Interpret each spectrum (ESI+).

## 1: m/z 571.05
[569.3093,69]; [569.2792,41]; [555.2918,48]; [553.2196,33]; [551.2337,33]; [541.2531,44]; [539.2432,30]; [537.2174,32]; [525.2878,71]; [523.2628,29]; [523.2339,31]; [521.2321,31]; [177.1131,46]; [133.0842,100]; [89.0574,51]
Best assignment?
Likely inorganic or metal-containing ion. A better scan would help confirm this. RT = 6.8 min

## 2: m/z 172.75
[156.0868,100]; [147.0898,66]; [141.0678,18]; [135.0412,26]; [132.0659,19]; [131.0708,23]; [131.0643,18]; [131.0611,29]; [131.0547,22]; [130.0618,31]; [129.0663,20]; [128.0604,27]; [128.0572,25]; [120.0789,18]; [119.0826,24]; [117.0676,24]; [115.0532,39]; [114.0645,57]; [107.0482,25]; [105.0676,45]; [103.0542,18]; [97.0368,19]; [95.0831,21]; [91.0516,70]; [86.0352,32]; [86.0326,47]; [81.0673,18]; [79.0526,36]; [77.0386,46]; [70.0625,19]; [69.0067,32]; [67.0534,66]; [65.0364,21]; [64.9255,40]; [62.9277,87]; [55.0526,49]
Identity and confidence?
Not annotated. RT = 6.8 min

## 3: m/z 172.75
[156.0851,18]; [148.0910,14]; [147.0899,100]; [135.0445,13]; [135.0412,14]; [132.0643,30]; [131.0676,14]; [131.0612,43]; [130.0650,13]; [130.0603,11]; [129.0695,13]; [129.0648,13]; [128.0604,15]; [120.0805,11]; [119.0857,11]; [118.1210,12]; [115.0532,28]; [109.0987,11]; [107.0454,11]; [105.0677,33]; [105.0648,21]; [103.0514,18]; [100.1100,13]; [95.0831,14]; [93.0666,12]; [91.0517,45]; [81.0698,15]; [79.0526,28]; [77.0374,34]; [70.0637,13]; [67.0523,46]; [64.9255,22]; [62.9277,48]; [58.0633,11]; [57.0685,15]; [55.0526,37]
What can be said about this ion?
Unassigned. RT = 6.9 min

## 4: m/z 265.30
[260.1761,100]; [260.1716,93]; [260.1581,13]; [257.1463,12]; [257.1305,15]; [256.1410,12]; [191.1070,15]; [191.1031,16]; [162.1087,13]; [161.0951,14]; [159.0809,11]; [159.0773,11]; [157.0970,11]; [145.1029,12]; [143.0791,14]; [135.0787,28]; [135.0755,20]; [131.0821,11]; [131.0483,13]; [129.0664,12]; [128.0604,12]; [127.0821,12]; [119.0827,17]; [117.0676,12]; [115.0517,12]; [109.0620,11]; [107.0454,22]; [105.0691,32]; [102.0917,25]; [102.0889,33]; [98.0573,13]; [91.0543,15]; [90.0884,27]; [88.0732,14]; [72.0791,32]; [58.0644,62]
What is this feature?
No annotation. RT = 6.9 min

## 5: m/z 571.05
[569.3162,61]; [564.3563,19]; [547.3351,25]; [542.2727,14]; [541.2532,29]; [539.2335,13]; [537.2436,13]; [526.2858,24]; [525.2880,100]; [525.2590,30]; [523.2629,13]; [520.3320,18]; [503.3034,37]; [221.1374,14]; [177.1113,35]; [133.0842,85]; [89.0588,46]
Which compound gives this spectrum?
Likely inorganic or metal-containing ion. A better scan would help confirm this. RT = 6.9 min

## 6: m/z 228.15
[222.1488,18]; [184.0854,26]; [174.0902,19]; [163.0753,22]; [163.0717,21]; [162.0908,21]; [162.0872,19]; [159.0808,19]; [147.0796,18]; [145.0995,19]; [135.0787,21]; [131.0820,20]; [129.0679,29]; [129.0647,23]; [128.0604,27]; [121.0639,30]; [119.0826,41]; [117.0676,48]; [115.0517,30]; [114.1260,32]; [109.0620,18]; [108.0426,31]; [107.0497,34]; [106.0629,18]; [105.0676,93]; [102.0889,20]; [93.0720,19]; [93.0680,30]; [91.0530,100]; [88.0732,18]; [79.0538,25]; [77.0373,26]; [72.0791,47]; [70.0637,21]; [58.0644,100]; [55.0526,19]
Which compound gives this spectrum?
Small ions: 79.0538 C6H7+. RT = 6.8 min

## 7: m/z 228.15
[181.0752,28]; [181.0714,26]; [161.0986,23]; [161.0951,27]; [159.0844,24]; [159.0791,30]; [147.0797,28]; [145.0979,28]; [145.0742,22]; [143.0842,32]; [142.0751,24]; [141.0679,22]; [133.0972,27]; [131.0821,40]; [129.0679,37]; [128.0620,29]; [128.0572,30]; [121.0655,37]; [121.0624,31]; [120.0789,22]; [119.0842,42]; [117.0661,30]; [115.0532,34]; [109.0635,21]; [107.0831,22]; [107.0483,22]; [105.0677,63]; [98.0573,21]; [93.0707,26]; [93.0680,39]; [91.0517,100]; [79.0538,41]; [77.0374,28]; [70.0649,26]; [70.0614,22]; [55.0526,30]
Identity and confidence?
Small ions: 79.0538 C6H7+, 70.0649 C4H8N+. Commonly read as 70.0649 (proline immonium), though other structures fit. RT = 6.9 min

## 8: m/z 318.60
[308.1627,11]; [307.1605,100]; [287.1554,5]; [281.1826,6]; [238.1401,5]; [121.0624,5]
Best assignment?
Likely inorganic or metal-containing ion. A better scan would help confirm this. RT = 6.8 min

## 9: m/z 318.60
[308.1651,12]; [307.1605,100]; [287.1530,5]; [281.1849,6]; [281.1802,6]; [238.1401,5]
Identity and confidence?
Likely inorganic or metal-containing ion. A better scan would help confirm this. RT = 6.8 min

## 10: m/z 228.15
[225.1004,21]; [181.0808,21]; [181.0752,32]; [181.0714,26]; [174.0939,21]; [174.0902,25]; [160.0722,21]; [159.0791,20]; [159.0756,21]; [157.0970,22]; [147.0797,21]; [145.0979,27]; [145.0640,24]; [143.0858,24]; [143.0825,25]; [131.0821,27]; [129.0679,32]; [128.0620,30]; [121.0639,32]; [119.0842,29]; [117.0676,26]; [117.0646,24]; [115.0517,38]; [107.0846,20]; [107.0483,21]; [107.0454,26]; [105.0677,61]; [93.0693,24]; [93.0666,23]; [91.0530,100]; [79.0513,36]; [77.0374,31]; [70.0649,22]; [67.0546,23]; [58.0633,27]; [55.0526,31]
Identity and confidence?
Small ions: 143.0858 C11H11+, 70.0649 C4H8N+, 67.0546 C5H7+. Commonly read as 70.0649 (proline immonium), though other structures fit. RT = 6.9 min

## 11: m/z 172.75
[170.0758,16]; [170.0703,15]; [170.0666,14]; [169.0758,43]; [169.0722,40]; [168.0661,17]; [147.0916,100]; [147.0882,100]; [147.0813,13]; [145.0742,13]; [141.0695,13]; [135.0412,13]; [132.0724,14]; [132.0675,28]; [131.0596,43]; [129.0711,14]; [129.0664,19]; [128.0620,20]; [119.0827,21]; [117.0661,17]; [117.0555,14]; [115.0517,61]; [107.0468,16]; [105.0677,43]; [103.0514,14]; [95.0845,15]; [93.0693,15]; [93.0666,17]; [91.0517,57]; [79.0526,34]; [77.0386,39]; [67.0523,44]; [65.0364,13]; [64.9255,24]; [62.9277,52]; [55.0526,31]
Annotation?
No annotation. RT = 6.9 min

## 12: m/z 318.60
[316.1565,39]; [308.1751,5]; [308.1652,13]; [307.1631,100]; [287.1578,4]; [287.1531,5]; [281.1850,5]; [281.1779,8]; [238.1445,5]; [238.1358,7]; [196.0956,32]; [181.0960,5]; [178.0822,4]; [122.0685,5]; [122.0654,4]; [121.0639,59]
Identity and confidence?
Likely inorganic or metal-containing ion. A better scan would help confirm this. RT = 6.9 min

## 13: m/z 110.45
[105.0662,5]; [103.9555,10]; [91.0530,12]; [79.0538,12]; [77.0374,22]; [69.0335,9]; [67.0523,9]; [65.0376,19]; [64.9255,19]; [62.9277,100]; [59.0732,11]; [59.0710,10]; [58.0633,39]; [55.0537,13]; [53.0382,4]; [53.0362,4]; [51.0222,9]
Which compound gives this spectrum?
Unknown. RT = 6.9 min

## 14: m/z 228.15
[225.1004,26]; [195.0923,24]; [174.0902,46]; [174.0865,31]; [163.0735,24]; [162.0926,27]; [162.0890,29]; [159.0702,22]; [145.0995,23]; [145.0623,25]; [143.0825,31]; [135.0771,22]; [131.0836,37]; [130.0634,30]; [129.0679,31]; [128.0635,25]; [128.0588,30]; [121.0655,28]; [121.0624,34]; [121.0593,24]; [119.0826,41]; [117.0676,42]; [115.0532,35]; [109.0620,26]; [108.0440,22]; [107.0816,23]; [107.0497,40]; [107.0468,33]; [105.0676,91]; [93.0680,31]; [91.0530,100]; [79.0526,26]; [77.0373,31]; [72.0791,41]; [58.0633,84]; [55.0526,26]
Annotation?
Small ions: 107.0816 C3H11N2O2+. RT = 6.8 min

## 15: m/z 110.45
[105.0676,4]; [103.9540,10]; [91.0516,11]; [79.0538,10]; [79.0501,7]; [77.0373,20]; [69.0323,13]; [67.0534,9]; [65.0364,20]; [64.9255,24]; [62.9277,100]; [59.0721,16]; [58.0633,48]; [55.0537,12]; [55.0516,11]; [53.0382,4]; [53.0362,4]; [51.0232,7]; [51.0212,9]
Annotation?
No annotation. RT = 6.8 min

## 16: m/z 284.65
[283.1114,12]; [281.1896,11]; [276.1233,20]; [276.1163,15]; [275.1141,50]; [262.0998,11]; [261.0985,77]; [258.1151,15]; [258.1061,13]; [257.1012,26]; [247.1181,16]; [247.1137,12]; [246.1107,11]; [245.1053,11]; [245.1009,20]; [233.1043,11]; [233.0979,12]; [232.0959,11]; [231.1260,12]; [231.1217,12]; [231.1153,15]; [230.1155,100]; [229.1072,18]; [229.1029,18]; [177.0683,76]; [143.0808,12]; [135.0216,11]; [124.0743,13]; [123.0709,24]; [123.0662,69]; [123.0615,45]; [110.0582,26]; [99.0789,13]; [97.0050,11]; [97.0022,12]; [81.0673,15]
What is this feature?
Unknown. RT = 6.8 min

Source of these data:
Study organism: Water
Preparation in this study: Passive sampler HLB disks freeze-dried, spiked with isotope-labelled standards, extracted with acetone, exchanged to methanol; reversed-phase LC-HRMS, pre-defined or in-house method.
Material: river water passive sampler extract
Method: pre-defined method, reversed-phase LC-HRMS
Keywords: Network
